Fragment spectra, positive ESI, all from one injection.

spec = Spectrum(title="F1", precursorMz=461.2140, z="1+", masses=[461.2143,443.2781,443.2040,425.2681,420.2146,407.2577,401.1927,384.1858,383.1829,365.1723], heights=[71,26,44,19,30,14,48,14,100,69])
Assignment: Ion formula probably C23H34NaO8+. RT 325 s.
Annotated peaks: 383.1829 C21H28NaO5+; 401.1927 C21H30NaO6+; 420.2146 C23H32O7+•; 443.2040 C23H32NaO7+; 461.2143 C23H34NaO8+ precursor
Possible structures for C23H34O8 [M+Na]+ (probability): Lasiokaurinin, COCC1C(=O)C23C(O)C1CCC2C12COC3(O)C(O)C1C(C)(C)CCC2OC(C)=O 14%; none of these 86%

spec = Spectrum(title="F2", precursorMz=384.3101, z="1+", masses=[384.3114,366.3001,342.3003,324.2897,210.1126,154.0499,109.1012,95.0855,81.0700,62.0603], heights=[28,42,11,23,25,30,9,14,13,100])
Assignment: Ion formula probably C22H42NO4+. RT 402 s.
Annotated peaks: 62.0603 C2H8NO+; 81.0700 C6H9+; 95.0855 C7H11+; 109.1012 C8H13+; 154.0499 C7H8NO3+; 210.1126 C11H16NO3+; 324.2897 C20H38NO2+; 342.3003 C20H40NO3+; 366.3001 C22H40NO3+; 384.3114 C22H42NO4+ precursor

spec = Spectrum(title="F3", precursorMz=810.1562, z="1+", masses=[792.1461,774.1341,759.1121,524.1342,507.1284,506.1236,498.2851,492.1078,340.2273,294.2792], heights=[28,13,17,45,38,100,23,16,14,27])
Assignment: Mass differences fit H2O to 792.1461, 2 H2O to 774.1341. No formula scored well. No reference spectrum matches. RT 367 s.

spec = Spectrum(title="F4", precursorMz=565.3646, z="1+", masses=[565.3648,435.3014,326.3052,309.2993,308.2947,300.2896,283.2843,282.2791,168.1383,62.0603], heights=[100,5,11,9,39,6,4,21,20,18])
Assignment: Ion C29H54N2NaO5S+, likely [M+Na]+ of C29H54N2O5S; structure open. This scan alone may not settle the call. RT 493 s.
Annotated peaks: 62.0603 C2H8NO+; 168.1383 C10H18NO+; 282.2791 C18H36NO+; 300.2896 C18H38NO2+; 308.2947 C20H38NO+; 326.3052 C20H40NO2+; 435.3014 C23H44N2NaO2S+; 565.3648 C29H54N2NaO5S+ precursor
Possible structures for C29H54N2O5S [M+Na]+ (probability): CCCCCCCCC=CCCCCCCCC(=O)SCCNC(=O)CCNC(=O)C(O)C(C)(C)CO (in silico) 13%; CCCCCCCCC=CCCCCCCCC(=O)NCCSC(=O)CCNC(=O)C(O)C(C)(C)CO 5%; none of these 82%

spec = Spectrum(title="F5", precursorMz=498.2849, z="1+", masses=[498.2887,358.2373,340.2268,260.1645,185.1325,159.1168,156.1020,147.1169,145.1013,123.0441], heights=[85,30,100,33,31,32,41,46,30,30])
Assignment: Tentative formulas, best first: C29H40NO6+ (92% of fragment height). If C29H40NO6+: fragment formulas: 358.2373 C22H32NO3+, 340.2268 C22H30NO2+, 260.1645 C16H22NO2+, 185.1325 C14H17+, 159.1168 C12H15+, 156.1020 C8H14NO2+, 147.1169 C11H15+, 145.1013 C11H13+, 123.0441 C7H7O2+. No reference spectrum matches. RT 322 s.

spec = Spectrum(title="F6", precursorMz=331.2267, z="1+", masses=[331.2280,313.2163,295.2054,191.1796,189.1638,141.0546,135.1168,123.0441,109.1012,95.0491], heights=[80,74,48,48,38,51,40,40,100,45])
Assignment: Ion C21H31O3+, likely [M+H]+ of C21H30O3; structure open. Likely class: Prenol lipids. RT 551 s.
Annotated peaks: 95.0491 C6H7O+; 109.1012 C8H13+; 123.0441 C7H7O2+; 135.1168 C10H15+; 141.0546 C7H9O3+; 189.1638 C14H21+; 191.1796 C14H23+; 295.2054 C21H27O+; 313.2163 C21H29O2+; 331.2280 C21H31O3+ precursor

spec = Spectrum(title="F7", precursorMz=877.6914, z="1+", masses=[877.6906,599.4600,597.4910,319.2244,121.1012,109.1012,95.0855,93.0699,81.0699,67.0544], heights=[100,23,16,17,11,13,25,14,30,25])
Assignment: By mass alone: 109.1012 C8H13+, 95.0855 C7H11+, 93.0699 C7H9+, 81.0699 C6H9+, 67.0544 C5H7+. No formula scored well. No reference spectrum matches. RT 724 s.

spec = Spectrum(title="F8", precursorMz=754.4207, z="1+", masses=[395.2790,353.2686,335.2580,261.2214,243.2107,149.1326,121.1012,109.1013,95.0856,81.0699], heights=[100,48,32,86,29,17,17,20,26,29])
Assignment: By mass alone: 149.1326 C11H17+, 109.1013 C8H13+, 95.0856 C7H11+, 81.0699 C6H9+. Tentative formulas, best first: C35H64NO16+ (97% of fragment height). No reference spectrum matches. RT 331 s.

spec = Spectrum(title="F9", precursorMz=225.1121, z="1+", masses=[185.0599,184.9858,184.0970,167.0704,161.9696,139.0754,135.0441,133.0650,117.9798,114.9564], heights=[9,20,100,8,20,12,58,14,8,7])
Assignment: Ion C12H17O4+, likely [M+H]+ of C12H16O4; structure open. Much of the strong signal is not assigned to this ion. RT 675 s.

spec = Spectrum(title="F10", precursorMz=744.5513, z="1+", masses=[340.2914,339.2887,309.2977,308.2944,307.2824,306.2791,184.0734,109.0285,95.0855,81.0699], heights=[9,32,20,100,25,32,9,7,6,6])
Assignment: Ion C41H79NO8P+, likely [M+H]+ of C41H78NO8P; structure open. Likely class: Glycerophospholipids. RT 515 s.
Annotated peaks: 81.0699 C6H9+; 95.0855 C7H11+; 109.0285 C6H5O2+; 184.0734 C5H15NO4P+; 306.2791 C20H36NO+; 308.2944 C20H38NO+; 339.2887 C21H39O3+
Possible structures for C41H78NO8P [M+H]+ (probability): LNAPE 18:1/N-18:1, CCCCCCCCC=CCCCCCCCC(=O)NCCOP(=O)(O)OCC(O)COC(=O)CCCCCCCC=CCCCCCCCC 30%; none of these 70%

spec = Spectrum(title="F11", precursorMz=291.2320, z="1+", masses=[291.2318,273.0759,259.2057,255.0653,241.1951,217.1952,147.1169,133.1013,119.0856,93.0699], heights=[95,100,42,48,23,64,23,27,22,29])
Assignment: Composition C19H31O2+; not identified further. RT 365 s.
Annotated peaks: 93.0699 C7H9+; 119.0856 C9H11+; 133.1013 C10H13+; 147.1169 C11H15+; 217.1952 C16H25+; 241.1951 C18H25+; 259.2057 C18H27O+; 291.2318 C19H31O2+ precursor

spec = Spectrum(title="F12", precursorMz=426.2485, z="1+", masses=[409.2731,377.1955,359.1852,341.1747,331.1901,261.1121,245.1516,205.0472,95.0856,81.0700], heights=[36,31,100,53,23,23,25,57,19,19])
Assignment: Ion C22H36NO7+, likely [M+NH4]+ of C22H32O7; structure open. RT 348 s.
Annotated peaks: 81.0700 C6H9+; 95.0856 C7H11+; 331.1901 C20H27O4+; 341.1747 C21H25O4+; 359.1852 C21H27O5+; 377.1955 C21H29O6+

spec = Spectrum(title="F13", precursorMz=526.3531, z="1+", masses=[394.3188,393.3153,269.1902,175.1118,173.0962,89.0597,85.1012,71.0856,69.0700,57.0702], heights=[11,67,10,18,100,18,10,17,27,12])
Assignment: Ion formula probably C32H48NO5+. RT 413 s.
Annotated peaks: 57.0702 C4H9+; 69.0700 C5H9+; 71.0856 C5H11+; 85.1012 C6H13+; 173.0962 C12H13O+; 175.1118 C12H15O+; 269.1902 C19H25O+; 393.3153 C28H41O+

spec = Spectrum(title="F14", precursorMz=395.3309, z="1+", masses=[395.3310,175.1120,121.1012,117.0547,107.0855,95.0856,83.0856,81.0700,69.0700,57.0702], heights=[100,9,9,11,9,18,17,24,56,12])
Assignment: Ion formula probably C28H43O+. RT 406 s.
Annotated peaks: 57.0702 C4H9+; 69.0700 C5H9+; 81.0700 C6H9+; 83.0856 C6H11+; 95.0856 C7H11+; 107.0855 C8H11+; 175.1120 C12H15O+; 395.3310 C28H43O+ precursor

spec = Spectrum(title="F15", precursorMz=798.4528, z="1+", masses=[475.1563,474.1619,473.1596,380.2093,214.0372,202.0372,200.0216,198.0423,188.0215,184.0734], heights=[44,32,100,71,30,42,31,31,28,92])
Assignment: No formula scored well. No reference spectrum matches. RT 728 s.

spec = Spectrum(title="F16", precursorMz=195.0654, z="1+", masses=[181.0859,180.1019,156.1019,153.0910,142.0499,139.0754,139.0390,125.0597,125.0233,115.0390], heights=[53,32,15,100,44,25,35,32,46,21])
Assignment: Ion C10H11O4+, likely [M+H]+ of C10H10O4; structure open. Much of the strong signal is not assigned to this ion. RT 676 s.

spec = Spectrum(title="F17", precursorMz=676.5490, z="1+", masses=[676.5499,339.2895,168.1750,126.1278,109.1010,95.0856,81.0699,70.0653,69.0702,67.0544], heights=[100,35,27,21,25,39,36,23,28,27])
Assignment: Tentative formulas, best first: C41H74NO6+ (96% of fragment height). Top candidate: [M+H]+ of C41H73NO6. If C41H74NO6+: assigned ions: 339.2895 C21H39O3+, 168.1750 C11H22N+, 126.1278 C8H16N+, 109.1010 C8H13+, 95.0856 C7H11+, 81.0699 C6H9+, 70.0653 C4H8N+, 69.0702 C5H9+, 67.0544 C5H7+. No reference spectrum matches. RT 698 s.

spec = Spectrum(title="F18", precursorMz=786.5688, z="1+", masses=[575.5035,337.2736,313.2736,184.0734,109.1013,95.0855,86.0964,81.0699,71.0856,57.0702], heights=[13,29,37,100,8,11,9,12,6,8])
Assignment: By mass alone: 109.1013 C8H13+, 95.0855 C7H11+, 86.0964 C5H12N+, 81.0699 C6H9+, 71.0856 C5H11+, 57.0702 C4H9+. No formula scored well. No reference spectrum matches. RT 623 s.

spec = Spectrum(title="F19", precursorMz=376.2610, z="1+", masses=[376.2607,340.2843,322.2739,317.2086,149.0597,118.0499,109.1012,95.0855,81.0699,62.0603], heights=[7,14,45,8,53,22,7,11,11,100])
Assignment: Mass differences fit HCl to 340.2843. By mass alone: 118.0499 C4H8NO3+, 109.1012 C8H13+, 95.0855 C7H11+, 81.0699 C6H9+, 62.0603 C2H8NO+. No formula scored well. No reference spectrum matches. RT 362 s.

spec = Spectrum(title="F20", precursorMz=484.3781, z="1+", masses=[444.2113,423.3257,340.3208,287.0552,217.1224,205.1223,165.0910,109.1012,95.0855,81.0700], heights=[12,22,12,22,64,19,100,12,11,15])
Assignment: Ion formula probably C31H50NO3+. RT 446 s.
Annotated peaks: 81.0700 C6H9+; 95.0855 C7H11+; 109.1012 C8H13+; 165.0910 C10H13O2+; 205.1223 C13H17O2+; 217.1224 C14H17O2+; 340.3208 C21H42NO2+; 423.3257 C29H43O2+

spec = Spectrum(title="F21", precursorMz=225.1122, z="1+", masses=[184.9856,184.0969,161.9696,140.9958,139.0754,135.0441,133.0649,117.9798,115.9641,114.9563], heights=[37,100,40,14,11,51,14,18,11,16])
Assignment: Composition C12H17O4+; not identified further. This scan alone may not settle the call. Much of the strong signal is not assigned to this ion. RT 612 s.

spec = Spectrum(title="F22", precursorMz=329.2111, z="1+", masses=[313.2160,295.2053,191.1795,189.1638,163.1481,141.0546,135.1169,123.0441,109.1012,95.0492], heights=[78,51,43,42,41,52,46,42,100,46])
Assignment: Ion formula probably C21H29O3+. RT 529 s.
Annotated peaks: 95.0492 C6H7O+; 109.1012 C8H13+; 123.0441 C7H7O2+; 135.1169 C10H15+; 141.0546 C7H9O3+; 163.1481 C12H19+; 189.1638 C14H21+; 191.1795 C14H23+

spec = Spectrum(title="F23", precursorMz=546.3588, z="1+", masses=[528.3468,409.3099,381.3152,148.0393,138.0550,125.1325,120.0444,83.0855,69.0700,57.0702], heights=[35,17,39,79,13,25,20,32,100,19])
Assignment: Tentative formulas, best first: C35H48NO4+ (97% of fragment height). If C35H48NO4+: peaks explained: 528.3468 C35H46NO3+, 409.3099 C28H41O2+, 381.3152 C27H41O+, 148.0393 C8H6NO2+, 138.0550 C7H8NO2+, 125.1325 C9H17+, 120.0444 C7H6NO+, 83.0855 C6H11+, 69.0700 C5H9+, 57.0702 C4H9+. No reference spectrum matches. RT 543 s.

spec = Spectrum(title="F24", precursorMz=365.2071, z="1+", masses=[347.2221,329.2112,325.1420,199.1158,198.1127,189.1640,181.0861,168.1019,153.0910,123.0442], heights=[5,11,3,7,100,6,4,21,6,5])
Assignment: Tentative formulas, best first: C19H29N2O5+ (73% of fragment height). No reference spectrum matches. RT 641 s.

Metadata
Organism or sample type: Alternaria
Mass spectrometer: Q Exactive
Extract: ethyl acetate
Material: fungal culture extract
Time: 3 weeks
Method: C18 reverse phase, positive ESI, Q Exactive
Study: Chemical and Genetic Fungal Diversity
